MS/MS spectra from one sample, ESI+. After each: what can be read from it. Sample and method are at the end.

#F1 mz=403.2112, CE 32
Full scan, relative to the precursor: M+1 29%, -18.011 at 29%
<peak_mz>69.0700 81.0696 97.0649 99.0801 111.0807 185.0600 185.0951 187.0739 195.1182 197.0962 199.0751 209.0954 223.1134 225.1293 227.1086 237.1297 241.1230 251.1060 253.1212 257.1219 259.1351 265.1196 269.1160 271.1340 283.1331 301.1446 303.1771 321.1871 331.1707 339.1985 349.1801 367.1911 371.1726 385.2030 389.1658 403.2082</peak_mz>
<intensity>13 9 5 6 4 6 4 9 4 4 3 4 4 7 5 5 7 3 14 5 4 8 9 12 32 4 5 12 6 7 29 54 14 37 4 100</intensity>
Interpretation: Precursor loses 2 H2O to 367.1911, 3 H2O to 349.1801. Low-mass fragments fit 111.0807 C7H11O+, 97.0649 C6H9O+, 81.0696 C6H9+, 69.0700 C5H9+. No confident formula. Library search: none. Retention time: 10.6 min.

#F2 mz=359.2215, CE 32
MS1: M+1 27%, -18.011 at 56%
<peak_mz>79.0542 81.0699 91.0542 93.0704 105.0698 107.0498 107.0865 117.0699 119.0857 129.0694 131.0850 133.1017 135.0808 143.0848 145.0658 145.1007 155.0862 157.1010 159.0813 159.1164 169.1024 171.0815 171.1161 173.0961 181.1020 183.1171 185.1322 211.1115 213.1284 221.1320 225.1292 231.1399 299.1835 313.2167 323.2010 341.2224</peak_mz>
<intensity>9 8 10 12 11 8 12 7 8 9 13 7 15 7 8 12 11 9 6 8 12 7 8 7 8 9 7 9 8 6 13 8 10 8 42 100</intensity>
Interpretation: Composition C22H31O4+; not identified further. Estimated probability 1.00. Retention time: 10.6 min.
Annotated peaks: m/z 323.2010 C22H27O2+ (2 H2O lost) | m/z 313.2167 C21H29O2+ (CH2O2 lost) | m/z 213.1284 C15H17O+ | m/z 211.1115 C15H15O+ | m/z 185.1322 C14H17+ | m/z 183.1171 C14H15+ | m/z 181.1020 C14H13+ | m/z 173.0961 C12H13O+ | m/z 171.1161 C13H15+ | m/z 171.0815 C12H11O+ | m/z 159.1164 C12H15+ | m/z 159.0813 C11H11O+ | m/z 157.1010 C12H13+ | m/z 155.0862 C12H11+ | m/z 145.1007 C11H13+ | m/z 145.0658 C10H9O+ | m/z 143.0848 C11H11+ | m/z 135.0808 C9H11O+ | m/z 133.1017 C10H13+ | m/z 131.0850 C10H11+ | m/z 129.0694 C10H9+ | m/z 119.0857 C9H11+ | m/z 117.0699 C9H9+ | m/z 107.0865 C8H11+ | m/z 107.0498 C7H7O+ | m/z 105.0698 C8H9+ | m/z 93.0704 C7H9+ | m/z 91.0542 C7H7+ | m/z 81.0699 C6H9+ | m/z 79.0542 C6H7+

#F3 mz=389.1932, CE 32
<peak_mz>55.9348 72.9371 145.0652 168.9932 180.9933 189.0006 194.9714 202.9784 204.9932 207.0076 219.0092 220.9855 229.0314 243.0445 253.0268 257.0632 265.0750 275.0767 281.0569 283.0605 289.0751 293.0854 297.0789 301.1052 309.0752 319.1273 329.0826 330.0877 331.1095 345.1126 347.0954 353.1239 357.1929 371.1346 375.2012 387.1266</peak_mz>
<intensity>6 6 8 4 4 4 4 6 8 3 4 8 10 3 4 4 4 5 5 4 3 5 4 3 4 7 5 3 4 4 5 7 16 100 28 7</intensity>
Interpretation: Ion formula probably C20H30NaO6+. This ion alone may not settle the call. The spectrum may be mixed. Retention time: 10.6 min.

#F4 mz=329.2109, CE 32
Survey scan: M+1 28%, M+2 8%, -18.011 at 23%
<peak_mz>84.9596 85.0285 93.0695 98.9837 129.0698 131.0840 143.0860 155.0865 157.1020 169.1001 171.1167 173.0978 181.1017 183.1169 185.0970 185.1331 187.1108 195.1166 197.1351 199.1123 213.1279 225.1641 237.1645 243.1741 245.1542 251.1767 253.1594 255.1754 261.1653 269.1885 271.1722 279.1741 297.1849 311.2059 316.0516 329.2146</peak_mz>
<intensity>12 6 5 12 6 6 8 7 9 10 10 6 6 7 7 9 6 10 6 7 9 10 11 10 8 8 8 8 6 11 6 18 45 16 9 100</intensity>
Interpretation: Precursor loses CH4O to 297.1849. Low-mass fragments fit 171.1167 C13H15+, 143.0860 C11H11+, 129.0698 C10H9+, 93.0695 C7H9+, 85.0285 C4H5O2+. No confident formula. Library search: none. Retention time: 10.6 min.

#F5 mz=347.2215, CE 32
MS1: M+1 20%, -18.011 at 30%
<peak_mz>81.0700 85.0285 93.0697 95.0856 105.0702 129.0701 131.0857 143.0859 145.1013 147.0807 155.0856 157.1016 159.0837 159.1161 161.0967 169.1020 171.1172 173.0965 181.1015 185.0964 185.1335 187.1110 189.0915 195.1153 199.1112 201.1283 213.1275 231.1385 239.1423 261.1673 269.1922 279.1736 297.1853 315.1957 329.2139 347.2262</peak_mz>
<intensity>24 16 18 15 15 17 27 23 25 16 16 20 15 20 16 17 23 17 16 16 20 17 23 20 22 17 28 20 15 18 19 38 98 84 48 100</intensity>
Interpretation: Precursor loses CH4O to 315.1957. Low-mass fragments fit 171.1172 C13H15+, 157.1016 C12H13+, 155.0856 C12H11+, 145.1013 C11H13+, 143.0859 C11H11+, 131.0857 C10H11+, 129.0701 C10H9+, 105.0702 C8H9+, 95.0856 C7H11+, 93.0697 C7H9+, 85.0285 C4H5O2+, 81.0700 C6H9+. No confident formula. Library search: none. Retention time: 10.6 min.

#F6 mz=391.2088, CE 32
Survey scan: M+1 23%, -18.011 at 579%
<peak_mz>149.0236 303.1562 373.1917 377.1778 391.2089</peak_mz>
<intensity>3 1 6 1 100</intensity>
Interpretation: Likely formula C20H32O6 ([M+Na]+, ion C20H32NaO6+). Retention time: 10.6 min.

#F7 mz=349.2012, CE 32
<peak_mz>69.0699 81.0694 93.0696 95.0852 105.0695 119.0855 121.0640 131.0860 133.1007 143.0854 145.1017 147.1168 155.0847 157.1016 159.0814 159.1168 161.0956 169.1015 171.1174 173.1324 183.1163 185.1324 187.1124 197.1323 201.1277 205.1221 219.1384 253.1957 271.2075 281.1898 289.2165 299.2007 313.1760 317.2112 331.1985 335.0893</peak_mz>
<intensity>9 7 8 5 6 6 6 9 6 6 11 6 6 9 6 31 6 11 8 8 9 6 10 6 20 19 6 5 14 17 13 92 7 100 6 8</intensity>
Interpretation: Composition C20H29O5+; not identified further. The spectrum may be mixed. Retention time: 10.6 min.

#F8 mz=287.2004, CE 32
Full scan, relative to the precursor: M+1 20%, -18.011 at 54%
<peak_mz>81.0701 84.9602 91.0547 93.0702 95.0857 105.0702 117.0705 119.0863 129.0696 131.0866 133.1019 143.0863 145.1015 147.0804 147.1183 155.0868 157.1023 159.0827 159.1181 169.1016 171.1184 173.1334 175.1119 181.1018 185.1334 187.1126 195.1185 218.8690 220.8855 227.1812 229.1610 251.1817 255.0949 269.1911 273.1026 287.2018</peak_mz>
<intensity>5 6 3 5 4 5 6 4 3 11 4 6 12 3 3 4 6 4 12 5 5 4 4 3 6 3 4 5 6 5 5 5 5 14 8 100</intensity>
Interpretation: Composition C19H27O2+; not identified further. A better scan would help confirm this. Estimated probability 0.97. Retention time: 10.6 min.
Annotated peaks: m/z 287.2018 C19H27O2+ (precursor) | m/z 269.1911 C19H25O+ (H2O lost) | m/z 187.1126 C13H15O+ | m/z 185.1334 C14H17+ | m/z 175.1119 C12H15O+ | m/z 173.1334 C13H17+ | m/z 169.1016 C13H13+ | m/z 157.1023 C12H13+ | m/z 147.0804 C10H11O+ | m/z 145.1015 C11H13+ | m/z 143.0863 C11H11+ | m/z 133.1019 C10H13+ | m/z 129.0696 C10H9+ | m/z 119.0863 C9H11+ | m/z 117.0705 C9H9+ | m/z 105.0702 C8H9+ | m/z 95.0857 C7H11+ | m/z 93.0702 C7H9+ | m/z 91.0547 C7H7+ | m/z 81.0701 C6H9+

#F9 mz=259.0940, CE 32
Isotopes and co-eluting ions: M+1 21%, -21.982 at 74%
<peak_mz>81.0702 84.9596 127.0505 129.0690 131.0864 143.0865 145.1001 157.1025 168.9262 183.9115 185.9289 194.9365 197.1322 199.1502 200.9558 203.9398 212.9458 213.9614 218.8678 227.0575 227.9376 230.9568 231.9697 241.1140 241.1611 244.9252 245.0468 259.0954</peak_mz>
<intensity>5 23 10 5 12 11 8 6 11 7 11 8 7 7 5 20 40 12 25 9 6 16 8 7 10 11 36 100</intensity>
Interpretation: Likely inorganic or metal-containing ion. A better scan would help confirm this. Estimated probability 0.78. Retention time: 10.6 min.

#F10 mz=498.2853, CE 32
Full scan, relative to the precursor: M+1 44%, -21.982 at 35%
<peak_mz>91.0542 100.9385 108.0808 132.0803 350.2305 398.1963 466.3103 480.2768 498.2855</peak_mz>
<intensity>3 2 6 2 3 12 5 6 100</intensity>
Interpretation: Ion formula probably C29H40NO6+. Estimated probability 0.78. Retention time: 10.6 min.
Ranked candidates for C29H39NO6 [M+H]+: CC1=CC(=O)C2CC(=O)C3C(C)(CC45OC(=O)CC3(C)C4(C)CCC34CC(O)C(C)C(CN35)O4)C2C1 0.27 | 30-hydroxynorzoanthamine, CC1=CC(=O)C2CC(=O)C3C(C)(CC45OC(=O)CC3(C)C4(C)CCC34CC(CO)CC(CN35)O4)C2C1 0.09 | other 0.64
Annotated peaks: m/z 498.2855 C29H40NO6+ (precursor) | m/z 398.1963 C23H28NO5+ | m/z 132.0803 C9H10N+ | m/z 108.0808 C7H10N+ | m/z 91.0542 C7H7+

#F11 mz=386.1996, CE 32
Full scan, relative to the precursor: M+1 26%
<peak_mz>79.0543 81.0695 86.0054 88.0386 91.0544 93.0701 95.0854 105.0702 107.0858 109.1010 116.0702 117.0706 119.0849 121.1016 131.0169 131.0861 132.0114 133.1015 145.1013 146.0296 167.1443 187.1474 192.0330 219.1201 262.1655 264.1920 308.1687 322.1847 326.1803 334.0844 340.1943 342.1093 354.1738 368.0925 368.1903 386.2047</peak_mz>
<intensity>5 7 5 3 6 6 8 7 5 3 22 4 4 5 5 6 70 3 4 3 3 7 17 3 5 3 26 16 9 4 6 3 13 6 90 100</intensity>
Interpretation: Precursor loses H2O to 368.1903, CH4O to 354.1738, CH2O2 + H2O to 322.1847. Tentative formulas, best first: C19H32NO5S+ (89% of fragment height). Top candidate: [M+H]+ of C19H31NO5S. If C19H32NO5S+: peaks explained: 368.1903 C19H30NO4S+, 354.1738 C18H28NO4S+, 340.1943 C18H30NO3S+, 322.1847 C18H28NO2S+, 308.1687 C17H26NO2S+, 262.1655 C12H24NO5+, 192.0330 C6H10NO4S+, 187.1474 C14H19+, 145.1013 C11H13+, 132.0114 C4H6NO2S+, 131.0861 C10H11+, 131.0169 C5H7O2S+, 121.1016 C9H13+, 119.0849 C9H11+, 117.0706 C9H9+, 116.0702 C5H10NO2+, 107.0858 C8H11+, 105.0702 C8H9+, 95.0854 C7H11+, 93.0701 C7H9+, 91.0544 C7H7+, 86.0054 C3H4NS+, 81.0695 C6H9+, 79.0543 C6H7+. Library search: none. Retention time: 10.6 min.

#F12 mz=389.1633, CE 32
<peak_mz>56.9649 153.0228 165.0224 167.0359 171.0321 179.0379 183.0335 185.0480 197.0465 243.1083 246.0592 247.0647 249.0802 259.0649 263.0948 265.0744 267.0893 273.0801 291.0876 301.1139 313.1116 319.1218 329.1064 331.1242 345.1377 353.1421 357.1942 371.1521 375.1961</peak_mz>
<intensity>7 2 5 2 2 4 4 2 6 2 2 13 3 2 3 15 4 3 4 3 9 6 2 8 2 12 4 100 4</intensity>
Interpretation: Likely metal adduct ion. Estimated probability 0.52. The spectrum may be mixed. Retention time: 10.6 min.

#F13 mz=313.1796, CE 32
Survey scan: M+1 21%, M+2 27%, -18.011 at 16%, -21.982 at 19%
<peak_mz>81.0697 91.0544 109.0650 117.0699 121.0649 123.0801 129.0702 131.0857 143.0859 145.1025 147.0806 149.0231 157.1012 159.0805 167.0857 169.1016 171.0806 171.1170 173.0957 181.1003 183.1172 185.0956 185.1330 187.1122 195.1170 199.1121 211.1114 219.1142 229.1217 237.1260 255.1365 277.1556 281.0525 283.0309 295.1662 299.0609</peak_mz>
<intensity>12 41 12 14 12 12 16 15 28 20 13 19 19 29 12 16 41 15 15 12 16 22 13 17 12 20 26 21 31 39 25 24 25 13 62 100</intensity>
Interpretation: Low-mass fragments fit 171.1170 C13H15+, 169.1016 C13H13+, 157.1012 C12H13+, 143.0859 C11H11+, 131.0857 C10H11+, 129.0702 C10H9+, 123.0801 C8H11O+, 121.0649 C8H9O+, 117.0699 C9H9+, 109.0650 C7H9O+, 91.0544 C7H7+, 81.0697 C6H9+. Often a marker: 91.0544 (benzyl or tropylium); isomers are possible. No confident formula. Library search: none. Retention time: 10.6 min.

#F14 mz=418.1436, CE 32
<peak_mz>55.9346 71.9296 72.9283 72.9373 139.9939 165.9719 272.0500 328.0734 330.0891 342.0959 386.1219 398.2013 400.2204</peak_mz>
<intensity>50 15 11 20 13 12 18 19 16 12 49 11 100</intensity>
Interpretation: Likely iron adduct ion: FeC18H33NO4Cl+. A better scan would help confirm this. Estimated probability 0.76. The spectrum may be mixed. Retention time: 10.6 min.

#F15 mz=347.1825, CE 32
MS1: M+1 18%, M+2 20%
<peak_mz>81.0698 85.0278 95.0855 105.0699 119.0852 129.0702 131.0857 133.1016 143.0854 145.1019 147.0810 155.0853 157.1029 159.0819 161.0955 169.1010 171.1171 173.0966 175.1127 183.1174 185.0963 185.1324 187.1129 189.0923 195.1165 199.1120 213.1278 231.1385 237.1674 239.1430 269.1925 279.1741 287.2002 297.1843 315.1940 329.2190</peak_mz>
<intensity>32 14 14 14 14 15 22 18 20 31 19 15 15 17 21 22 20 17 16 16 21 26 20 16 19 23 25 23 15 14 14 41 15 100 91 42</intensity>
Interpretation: Ion formula probably C18H28NaO5+. A better scan would help confirm this. Estimated probability 0.70. Retention time: 10.6 min.
Ranked candidates for C18H28O5 [M+Na]+: CCC1C(=O)CC(O)C1C=CC(O)CC=CCCCCC(=O)O 0.17 | CCC1C(O)CC(=O)C1C=CC(O)CC=CCCCCC(=O)O 0.03 | other 0.80
Annotated peaks: m/z 239.1430 C17H19O+ | m/z 231.1385 C15H19O2+ | m/z 213.1278 C15H17O+ | m/z 195.1165 C15H15+ | m/z 185.1324 C14H17+ | m/z 185.0963 C13H13O+ | m/z 183.1174 C14H15+ | m/z 175.1127 C12H15O+ | m/z 173.0966 C12H13O+ | m/z 171.1171 C13H15+ | m/z 169.1010 C13H13+ | m/z 161.0955 C11H13O+ | m/z 155.0853 C12H11+ | m/z 147.0810 C10H11O+ | m/z 145.1019 C11H13+ | m/z 143.0854 C11H11+ | m/z 133.1016 C10H13+ | m/z 131.0857 C10H11+ | m/z 129.0702 C10H9+ | m/z 119.0852 C9H11+ | m/z 105.0699 C8H9+ | m/z 95.0855 C7H11+ | m/z 85.0278 C4H5O2+ | m/z 81.0698 C6H9+

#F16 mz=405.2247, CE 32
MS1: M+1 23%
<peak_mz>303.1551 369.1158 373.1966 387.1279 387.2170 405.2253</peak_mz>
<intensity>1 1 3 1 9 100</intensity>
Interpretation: Ion formula probably C21H34NaO6+. A better scan would help confirm this. Retention time: 10.6 min.

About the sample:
Species: Homo sapiens
Mass spectrometer: Thermo Q Exactive HF-X Orbitrap
Study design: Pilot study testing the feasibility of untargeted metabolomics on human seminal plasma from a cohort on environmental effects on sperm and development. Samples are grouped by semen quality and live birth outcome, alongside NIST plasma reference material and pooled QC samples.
Material: seminal plasma
Clinical group: normal semen quality
Birth outcome: Not-live birth
Sample: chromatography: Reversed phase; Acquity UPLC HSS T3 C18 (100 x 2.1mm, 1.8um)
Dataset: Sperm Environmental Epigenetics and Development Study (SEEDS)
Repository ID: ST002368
